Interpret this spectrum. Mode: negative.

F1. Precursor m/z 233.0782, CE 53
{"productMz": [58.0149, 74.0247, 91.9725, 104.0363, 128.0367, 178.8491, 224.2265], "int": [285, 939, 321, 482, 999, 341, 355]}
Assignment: Ion formula probably C8H13N2O6-. It comes off at 13.0 min.
Peaks:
  128.0367: C5H6NO3-
  104.0363: C3H6NO3-
  74.0247: C2H4NO2-

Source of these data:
Sample origin: Rattus norvegicus
Mass spectrometer: Thermo Q Exactive Orbitrap
Study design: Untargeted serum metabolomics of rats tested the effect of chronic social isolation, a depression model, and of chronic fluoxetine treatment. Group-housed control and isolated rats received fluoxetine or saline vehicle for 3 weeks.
Run details: time: 3 weeks treatment; treatment: fluoxetine; health: control (group housed); material: serum; dose: 15 mg/kg/day
Data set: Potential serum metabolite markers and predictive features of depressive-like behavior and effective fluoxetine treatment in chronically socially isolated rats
